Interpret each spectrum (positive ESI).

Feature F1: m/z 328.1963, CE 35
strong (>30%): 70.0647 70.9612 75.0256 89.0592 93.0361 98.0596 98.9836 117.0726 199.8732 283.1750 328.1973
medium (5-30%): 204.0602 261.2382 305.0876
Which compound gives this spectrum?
Ion formula probably C14H26N5O4+. This scan alone may not settle the call. Some main peaks are unassigned, so the spectrum may be mixed. The spectrum may be mixed. Observed at 584 s.

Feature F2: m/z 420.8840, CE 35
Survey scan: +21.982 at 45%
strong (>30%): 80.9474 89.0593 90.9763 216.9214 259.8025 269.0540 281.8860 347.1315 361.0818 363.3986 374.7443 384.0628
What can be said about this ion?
Likely inorganic or metal-containing ion. This scan alone may not settle the call. Confidence 0.78. Observed at 581 s.

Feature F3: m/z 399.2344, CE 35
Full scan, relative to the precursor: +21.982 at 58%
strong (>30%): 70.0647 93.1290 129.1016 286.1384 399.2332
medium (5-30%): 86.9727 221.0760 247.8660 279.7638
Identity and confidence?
No confident match or formula. Observed at 581 s.

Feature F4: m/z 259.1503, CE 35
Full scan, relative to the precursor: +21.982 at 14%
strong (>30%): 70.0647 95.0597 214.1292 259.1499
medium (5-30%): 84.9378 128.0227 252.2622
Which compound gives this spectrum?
Ion formula probably C9H19N6O3+. This scan alone may not settle the call. Confidence 0.75. Observed at 584 s.
Annotated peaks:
  70.0647: C4H8N+
  95.0597: C5H7N2+
  214.1292: C8H16N5O2+
  259.1499: C9H19N6O3+ (precursor)

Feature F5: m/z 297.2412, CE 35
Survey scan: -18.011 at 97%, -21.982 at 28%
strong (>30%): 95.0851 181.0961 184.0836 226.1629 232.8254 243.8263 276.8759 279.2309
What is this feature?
Tentatively the lipid FA 18:2;O (C18H32O3, [M+H]+). Some main peaks are unassigned, so the spectrum may be mixed. Observed at 584 s.

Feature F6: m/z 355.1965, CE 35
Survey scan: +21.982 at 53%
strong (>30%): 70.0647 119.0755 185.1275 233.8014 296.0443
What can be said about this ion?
Ion C16H27N4O5+, likely [M+H]+ of C16H26N4O5; structure open. This scan alone may not settle the call. Confidence 0.88. Observed at 581 s.
Annotated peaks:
  70.0647: C4H8N+
  185.1275: C9H17N2O2+
Chance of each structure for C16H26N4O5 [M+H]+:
  O=C(NCC(=O)N1CCCC1C(=O)N1CCOCC1)C1CC(O)CN1 (in silico) (0.10)
  none of these (0.90)

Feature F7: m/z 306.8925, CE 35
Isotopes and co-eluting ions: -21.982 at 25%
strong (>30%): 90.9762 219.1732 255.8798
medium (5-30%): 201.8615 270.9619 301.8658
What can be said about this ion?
Likely inorganic or metal-containing ion. This scan alone may not settle the call. Confidence 0.78. Observed at 585 s.

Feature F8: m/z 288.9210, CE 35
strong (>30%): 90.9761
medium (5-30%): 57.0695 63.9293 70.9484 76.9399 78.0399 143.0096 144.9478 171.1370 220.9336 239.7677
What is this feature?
Unassigned. Observed at 584 s.

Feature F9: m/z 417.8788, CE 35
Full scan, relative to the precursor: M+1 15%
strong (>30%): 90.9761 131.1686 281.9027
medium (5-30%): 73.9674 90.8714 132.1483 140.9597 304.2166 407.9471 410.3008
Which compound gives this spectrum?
Likely inorganic or metal-containing ion. Confidence 0.65. Observed at 582 s.

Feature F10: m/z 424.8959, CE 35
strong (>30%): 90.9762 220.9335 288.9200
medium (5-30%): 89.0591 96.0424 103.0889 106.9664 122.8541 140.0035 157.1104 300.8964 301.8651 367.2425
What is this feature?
Likely inorganic or metal-containing ion. Confidence 0.65. Observed at 583 s.

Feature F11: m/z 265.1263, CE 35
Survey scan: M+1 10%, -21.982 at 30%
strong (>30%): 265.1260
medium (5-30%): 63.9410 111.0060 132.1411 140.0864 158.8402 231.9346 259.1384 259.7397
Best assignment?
Ion formula probably C10H18N4NaO3+. This scan alone may not settle the call. Observed at 579 s.

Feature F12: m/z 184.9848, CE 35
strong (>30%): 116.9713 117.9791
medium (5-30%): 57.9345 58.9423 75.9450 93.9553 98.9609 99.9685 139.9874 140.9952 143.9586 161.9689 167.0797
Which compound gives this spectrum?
Likely inorganic or metal-containing ion. Confidence 0.80. Observed at 584 s.

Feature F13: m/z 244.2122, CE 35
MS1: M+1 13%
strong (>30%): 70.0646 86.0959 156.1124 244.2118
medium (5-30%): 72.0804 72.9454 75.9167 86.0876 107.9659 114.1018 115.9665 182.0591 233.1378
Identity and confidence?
Ion C11H26N5O+, likely [M+H]+ of C11H25N5O; structure open. This scan alone may not settle the call. Confidence 0.90. Observed at 580 s.
Annotated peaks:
  70.0646: C4H8N+
  72.0804: C4H10N+
  86.0959: C5H12N+
  114.1018: C5H12N3+
  156.1124: C7H14N3O+
  244.2118: C11H26N5O+ (precursor)
Chance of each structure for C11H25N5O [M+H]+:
  CC(C)CC(N)C(=O)NCCCCNC(=N)N (in silico) (0.06)
  CCC(C)C(N)C(=O)NCCCCNC(=N)N (in silico) (0.05)
  none of these (0.89)

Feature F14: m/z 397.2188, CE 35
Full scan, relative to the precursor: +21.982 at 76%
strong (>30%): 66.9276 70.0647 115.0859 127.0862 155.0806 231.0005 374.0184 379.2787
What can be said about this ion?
Ion C17H29N6O5+, likely [M+H]+ of C17H28N6O5; structure open. This scan alone may not settle the call. Confidence 0.75. Observed at 579 s.
Annotated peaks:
  70.0647: C4H8N+
  115.0859: C5H11N2O+
  127.0862: C6H11N2O+
  155.0806: C7H11N2O2+
Chance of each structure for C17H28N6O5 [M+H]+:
  NCC(=O)N1CCCC1C(=O)NC(CCC(N)=O)C(=O)N1CCCC1C(N)=O (in silico) (0.12)
  CC(NC(=O)C1CCCN1C(=O)CN)C(=O)NCC(=O)N1CCCC1C(N)=O (0.07)
  none of these (0.81)

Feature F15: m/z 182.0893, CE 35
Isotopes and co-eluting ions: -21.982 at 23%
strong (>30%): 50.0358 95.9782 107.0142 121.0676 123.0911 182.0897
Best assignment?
Ion formula probably C6H13N3NaO2+. Another ion of the same compound would help confirm this. Observed at 582 s.

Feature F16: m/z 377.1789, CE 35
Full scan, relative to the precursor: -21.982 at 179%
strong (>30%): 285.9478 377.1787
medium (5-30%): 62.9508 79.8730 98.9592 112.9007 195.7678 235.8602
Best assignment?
Ion formula probably C16H26N4NaO5+. Another ion of the same compound would help confirm this. Some main peaks are unassigned, so the spectrum may be mixed. Observed at 582 s.

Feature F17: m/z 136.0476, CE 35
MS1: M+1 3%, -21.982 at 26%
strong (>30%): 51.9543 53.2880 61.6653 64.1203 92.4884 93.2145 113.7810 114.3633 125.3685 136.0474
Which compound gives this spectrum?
Ion formula probably C4H7N3NaO+. Another ion of the same compound would help confirm this. Some main peaks are unassigned, so the spectrum may be mixed. Observed at 586 s.

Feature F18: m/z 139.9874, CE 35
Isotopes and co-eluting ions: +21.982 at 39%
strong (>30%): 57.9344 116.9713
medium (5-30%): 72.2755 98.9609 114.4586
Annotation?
Likely inorganic or metal-containing ion. Confidence 0.80. Observed at 585 s.

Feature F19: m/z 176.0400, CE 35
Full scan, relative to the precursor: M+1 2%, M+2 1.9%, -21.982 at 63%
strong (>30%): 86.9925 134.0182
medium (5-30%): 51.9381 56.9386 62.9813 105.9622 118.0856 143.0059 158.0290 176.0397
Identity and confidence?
Losses from the precursor: H2O to 158.0290. Observed at 586 s.

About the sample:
Organism: Homo sapiens
MS platform: Obitrap ID-X Tribrid
Study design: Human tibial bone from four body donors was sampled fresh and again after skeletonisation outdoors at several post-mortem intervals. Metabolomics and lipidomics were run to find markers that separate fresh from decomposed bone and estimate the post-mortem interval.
Sample: material: tibial bone; decomposition stage: Fresh; method: HILIC, positive ESI, metabolomics; clinical group: deceased body donor; time: 2-10 days (fresh, pre-placement)
Title: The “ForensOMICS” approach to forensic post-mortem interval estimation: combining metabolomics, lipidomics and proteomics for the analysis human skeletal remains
